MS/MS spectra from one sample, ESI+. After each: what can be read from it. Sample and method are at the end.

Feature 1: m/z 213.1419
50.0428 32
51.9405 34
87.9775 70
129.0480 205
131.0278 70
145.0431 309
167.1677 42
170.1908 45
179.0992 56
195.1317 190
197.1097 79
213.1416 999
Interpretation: Losses from the precursor: H2O to 195.1317. Formula: undetermined. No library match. tR 11.7 min.

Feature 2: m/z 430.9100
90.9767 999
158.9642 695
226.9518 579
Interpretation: Likely inorganic or metal-containing ion. Estimated probability 0.80. tR 11.8 min.

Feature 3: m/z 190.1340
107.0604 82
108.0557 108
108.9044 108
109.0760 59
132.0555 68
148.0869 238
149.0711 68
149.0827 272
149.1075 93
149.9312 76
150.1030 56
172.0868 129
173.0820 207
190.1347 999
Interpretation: Best ion formula, uncertain: C11H16N3+. This scan alone may not settle the call. Estimated probability 0.85. tR 11.8 min.
Peak formulas, by exact mass: m/z 107.0604 C6H7N2+ loss of C5H9N; m/z 108.0557 C5H6N3+ loss of C6H10; m/z 109.0760 C6H9N2+ loss of C5H7N; m/z 132.0555 C7H6N3+ loss of C4H10; m/z 148.0869 C8H10N3+ loss of C3H6; m/z 149.1075 C9H13N2+ loss of C2H3N; m/z 150.1030 C8H12N3+ loss of C3H4; m/z 190.1347 C11H16N3+ (precursor)

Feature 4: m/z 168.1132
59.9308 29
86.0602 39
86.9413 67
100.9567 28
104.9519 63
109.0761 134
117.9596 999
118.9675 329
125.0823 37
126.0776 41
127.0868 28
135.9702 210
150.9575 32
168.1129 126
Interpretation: Ion C8H14N3O+, likely [M+H]+ of C8H13N3O; structure open. Some main peaks are unassigned, so the spectrum may be mixed. tR 11.8 min.

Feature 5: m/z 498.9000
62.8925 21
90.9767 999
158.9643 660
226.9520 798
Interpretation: Reads as salt cluster ion (C7H3O10F6Na6+). Estimated probability 0.96. tR 11.8 min.

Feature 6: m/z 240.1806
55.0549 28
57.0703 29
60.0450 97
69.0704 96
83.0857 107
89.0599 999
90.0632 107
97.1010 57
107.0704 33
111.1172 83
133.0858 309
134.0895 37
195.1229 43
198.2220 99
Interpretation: [M+NH4]+ of C10H22O5; best candidate, uncertain: 3,6,9,12-Tetraoxatetradecan-1-ol, CCOCCOCCOCCOCCO. Estimated probability 0.54. tR 11.7 min.
Peak formulas, by exact mass: m/z 69.0704 C5H9+ loss of C5H17NO5; m/z 83.0857 C6H11+ loss of C4H15NO5; m/z 89.0599 C4H9O2+ loss of C6H17NO3; m/z 97.1010 C7H13+ loss of C3H13NO5; m/z 111.1172 C8H15+ loss of C2H11NO5; m/z 195.1229 C8H19O5+ loss of C2H7N
Possible structures for C10H22O5 [M+NH4]+ (probability): 3,6,9,12-Tetraoxatetradecan-1-ol, CCOCCOCCOCCOCCO 0.54; not listed 0.46

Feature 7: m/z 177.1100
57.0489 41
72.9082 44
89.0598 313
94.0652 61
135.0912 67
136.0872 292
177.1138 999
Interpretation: Possibly a dimer of the ion at 89.0598. Small ions: 94.0652 C6H8N+. Formula: undetermined. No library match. tR 11.7 min.

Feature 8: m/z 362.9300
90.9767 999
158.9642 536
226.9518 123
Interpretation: Reads as salt cluster ion (C2H9O10SNa6+). Estimated probability 0.97. tR 11.8 min.

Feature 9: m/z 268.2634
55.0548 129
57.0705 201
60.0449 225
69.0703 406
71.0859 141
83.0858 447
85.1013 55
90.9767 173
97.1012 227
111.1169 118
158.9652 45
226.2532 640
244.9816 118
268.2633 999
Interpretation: Best ion formula, uncertain: C17H34NO+. Estimated probability 0.88. tR 11.8 min.
Peak formulas, by exact mass: m/z 55.0548 C4H7+; m/z 57.0705 C4H9+; m/z 60.0449 C2H6NO+; m/z 69.0703 C5H9+ loss of C12H25NO; m/z 71.0859 C5H11+ loss of C12H23NO; m/z 83.0858 C6H11+ loss of C11H23NO; m/z 85.1013 C6H13+ loss of C11H21NO; m/z 97.1012 C7H13+ loss of C10H21NO; m/z 111.1169 C8H15+ loss of C9H19NO; m/z 226.2532 C15H32N+ loss of C2H2O; m/z 268.2633 C17H34NO+ (precursor)

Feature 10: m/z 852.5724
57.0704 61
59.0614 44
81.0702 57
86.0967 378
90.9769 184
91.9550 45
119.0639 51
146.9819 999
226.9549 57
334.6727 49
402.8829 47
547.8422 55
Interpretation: Small ions: 86.0967 C5H12N+, 81.0702 C6H9+, 57.0704 C4H9+. Possible markers: 86.0967 (leucine or isoleucine immonium). Formula: undetermined. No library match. tR 11.8 min.

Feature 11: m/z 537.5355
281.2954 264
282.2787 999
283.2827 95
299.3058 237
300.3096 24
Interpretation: Tentatively N-[2-(hexadecanoylamino)ethyl]hexadecanamide, CCCCCCCCCCCCCCCC(=O)NCCNC(=O)CCCCCCCCCCCCCCC or a related isomer (C34H68N2O2, [M+H]+). Estimated probability 0.68. tR 11.4 min.
Peak formulas, by exact mass: m/z 281.2954 C18H37N2+; m/z 282.2787 C18H36NO+; m/z 299.3058 C18H39N2O+
Possible structures for C34H68N2O2 [M+H]+ (probability): N-[2-(hexadecanoylamino)ethyl]hexadecanamide, CCCCCCCCCCCCCCCC(=O)NCCNC(=O)CCCCCCCCCCCCCCC 0.68; not listed 0.32

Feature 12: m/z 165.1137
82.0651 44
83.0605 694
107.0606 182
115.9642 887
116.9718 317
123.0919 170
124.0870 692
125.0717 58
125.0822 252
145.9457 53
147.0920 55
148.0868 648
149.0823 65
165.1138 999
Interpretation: Composition C8H13N4+; not identified further. Estimated probability 1.00. tR 11.6 min.
Peak formulas, by exact mass: m/z 82.0651 C5H8N+ loss of C3H5N3; m/z 83.0605 C4H7N2+ loss of C4H6N2; m/z 107.0606 C6H7N2+ loss of C2H6N2; m/z 123.0919 C7H11N2+ loss of CH2N2; m/z 124.0870 C6H10N3+ loss of C2H3N; m/z 125.0822 C5H9N4+ loss of C3H4; m/z 148.0868 C8H10N3+ loss of NH3; m/z 149.0823 C7H9N4+ loss of CH4; m/z 165.1138 C8H13N4+ (precursor)

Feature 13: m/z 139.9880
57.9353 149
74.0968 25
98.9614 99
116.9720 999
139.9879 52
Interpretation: Likely inorganic or metal-containing ion. This scan alone may not settle the call. Estimated probability 0.78. tR 11.4 min.

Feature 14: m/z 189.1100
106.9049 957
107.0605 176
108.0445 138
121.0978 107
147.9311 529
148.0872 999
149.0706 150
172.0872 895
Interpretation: Small ions: 121.0978 C4H13N2O2+, 107.0605 C6H7N2+. Formula: undetermined. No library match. tR 11.7 min.

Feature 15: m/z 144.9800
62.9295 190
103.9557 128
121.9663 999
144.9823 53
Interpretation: Likely inorganic or metal-containing ion. This scan alone may not settle the call. Estimated probability 0.78. tR 11.4 min.

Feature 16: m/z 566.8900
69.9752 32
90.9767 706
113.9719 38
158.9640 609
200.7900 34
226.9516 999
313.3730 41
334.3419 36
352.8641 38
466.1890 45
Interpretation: Likely inorganic or metal-containing ion. Estimated probability 0.80. tR 11.8 min.

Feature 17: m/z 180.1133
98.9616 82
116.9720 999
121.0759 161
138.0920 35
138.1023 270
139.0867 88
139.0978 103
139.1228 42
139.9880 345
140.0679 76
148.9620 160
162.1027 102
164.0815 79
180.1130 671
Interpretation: Composition C9H14N3O+; not identified further. This scan alone may not settle the call. tR 11.7 min.

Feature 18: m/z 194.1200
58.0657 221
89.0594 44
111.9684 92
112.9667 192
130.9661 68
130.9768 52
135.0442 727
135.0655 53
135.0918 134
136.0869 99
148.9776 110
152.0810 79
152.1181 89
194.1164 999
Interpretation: Ion C11H16NO2+, likely [M+H]+ of C11H15NO2; structure open. Estimated probability 0.83. tR 11.8 min.
Peak formulas, by exact mass: m/z 58.0657 C3H8N+ loss of C8H8O2; m/z 135.0442 C8H7O2+ loss of C3H9N; m/z 194.1164 C11H16NO2+ (precursor)

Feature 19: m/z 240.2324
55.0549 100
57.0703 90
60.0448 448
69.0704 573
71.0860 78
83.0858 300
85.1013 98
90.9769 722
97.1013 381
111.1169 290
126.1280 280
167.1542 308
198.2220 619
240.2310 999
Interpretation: Composition C15H30NO+; not identified further. Estimated probability 1.00. tR 11.8 min.
Peak formulas, by exact mass: m/z 55.0549 C4H7+ loss of C11H23NO; m/z 57.0703 C4H9+ loss of C11H21NO; m/z 60.0448 C2H6NO+ loss of C13H24; m/z 69.0704 C5H9+ loss of C10H21NO; m/z 71.0860 C5H11+ loss of C10H19NO; m/z 83.0858 C6H11+ loss of C9H19NO; m/z 85.1013 C6H13+ loss of C9H17NO; m/z 97.1013 C7H13+ loss of C8H17NO; m/z 111.1169 C8H15+ loss of C7H15NO; m/z 126.1280 C8H16N+ loss of C7H14O; m/z 198.2220 C13H28N+ loss of C2H2O; m/z 240.2310 C15H30NO+ (precursor)

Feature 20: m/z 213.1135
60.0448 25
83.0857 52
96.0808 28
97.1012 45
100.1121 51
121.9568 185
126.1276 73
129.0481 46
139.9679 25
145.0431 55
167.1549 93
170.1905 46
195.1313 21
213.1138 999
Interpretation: Likely inorganic or metal-containing ion. This scan alone may not settle the call. Estimated probability 0.78. tR 11.8 min.

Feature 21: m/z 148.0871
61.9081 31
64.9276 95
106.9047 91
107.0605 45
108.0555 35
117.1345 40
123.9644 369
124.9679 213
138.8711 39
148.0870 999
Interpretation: Likely inorganic or metal-containing ion. Estimated probability 0.80. tR 11.3 min.

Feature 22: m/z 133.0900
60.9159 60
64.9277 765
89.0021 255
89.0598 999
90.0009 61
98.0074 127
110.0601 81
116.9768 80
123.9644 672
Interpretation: Formula: undetermined. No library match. tR 11.7 min.

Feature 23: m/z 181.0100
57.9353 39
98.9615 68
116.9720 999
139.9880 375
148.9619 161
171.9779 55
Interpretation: Likely inorganic or metal-containing ion. Estimated probability 0.80. tR 11.3 min.

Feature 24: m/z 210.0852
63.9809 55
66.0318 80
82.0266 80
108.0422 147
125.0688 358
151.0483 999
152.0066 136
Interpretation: Best ion formula, uncertain: C7H13N3NaO3+. Estimated probability 0.77. tR 11.7 min.
Peak formulas, by exact mass: m/z 66.0318 C2H5NNa+ loss of C5H8N2O3; m/z 82.0266 C2H5NNaO+ loss of C5H8N2O2; m/z 108.0422 C4H7NNaO+ loss of C3H6N2O2; m/z 125.0688 C4H10N2NaO+ loss of C3H3NO2; m/z 151.0483 C5H8N2NaO2+ loss of C2H5NO; m/z 152.0066 C3H3N3NaO3+ loss of C4H10
Possible structures for C7H13N3O3 [M+Na]+ (probability): CC(=O)NC(=O)NC(C)NC(C)=O (in silico) 0.17; not listed 0.83

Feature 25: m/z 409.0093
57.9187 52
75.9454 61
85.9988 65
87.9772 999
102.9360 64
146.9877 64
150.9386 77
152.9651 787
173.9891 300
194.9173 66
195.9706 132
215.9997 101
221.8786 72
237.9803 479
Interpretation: Likely inorganic or metal-containing ion. Estimated probability 0.80. tR 11.2 min.

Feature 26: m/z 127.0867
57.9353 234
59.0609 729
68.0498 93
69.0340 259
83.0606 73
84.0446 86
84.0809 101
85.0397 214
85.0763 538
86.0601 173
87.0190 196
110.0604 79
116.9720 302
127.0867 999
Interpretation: Ion C6H11N2O+, likely [M+H]+ of C6H10N2O; structure open. Estimated probability 0.90. tR 11.7 min.
Peak formulas, by exact mass: m/z 59.0609 C2H7N2+ loss of C4H4O; m/z 68.0498 C4H6N+ loss of C2H5NO; m/z 69.0340 C4H5O+ loss of C2H6N2; m/z 83.0606 C4H7N2+ loss of C2H4O; m/z 84.0446 C4H6NO+ loss of C2H5N; m/z 84.0809 C5H10N+ loss of HNCO; m/z 85.0397 C3H5N2O+ loss of C3H6; m/z 85.0763 C4H9N2+ loss of C2H2O; m/z 86.0601 C4H8NO+ loss of C2H3N; m/z 110.0604 C6H8NO+ loss of NH3; m/z 127.0867 C6H11N2O+ (precursor)
Possible structures for C6H10N2O [M+H]+ (probability): 2,4-dimethyl-4,5-dihydro-1H-pyrimidin-6-one, CC1=NC(C)CC(=O)N1 0.45; 2-methyl-1,4,5,6-tetrahydro-1,3-diazepin-7-one, CC1=NCCCC(=O)N1 0.06; not listed 0.49

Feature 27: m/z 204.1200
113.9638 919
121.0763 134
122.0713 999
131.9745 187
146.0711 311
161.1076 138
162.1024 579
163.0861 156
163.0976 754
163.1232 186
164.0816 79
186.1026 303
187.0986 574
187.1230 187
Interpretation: Formula: undetermined. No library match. tR 11.8 min.

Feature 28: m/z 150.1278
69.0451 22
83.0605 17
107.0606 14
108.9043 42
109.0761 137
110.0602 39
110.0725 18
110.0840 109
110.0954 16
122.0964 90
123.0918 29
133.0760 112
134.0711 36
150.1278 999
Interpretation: Composition C10H16N+; not identified further. tR 11.8 min.

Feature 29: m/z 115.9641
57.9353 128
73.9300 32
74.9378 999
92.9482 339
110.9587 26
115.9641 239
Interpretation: Likely inorganic or metal-containing ion. Estimated probability 0.80. tR 11.8 min.

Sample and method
Source: Mus musculus
Acquired on: Q Exactive
Study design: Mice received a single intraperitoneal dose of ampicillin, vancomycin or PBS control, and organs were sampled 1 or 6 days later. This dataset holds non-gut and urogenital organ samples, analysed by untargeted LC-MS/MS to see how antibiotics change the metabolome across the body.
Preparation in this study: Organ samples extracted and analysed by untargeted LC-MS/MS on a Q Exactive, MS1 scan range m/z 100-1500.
Sex: female
Material: lung
Dataset: ABX 3D Mouse Plates 22-28
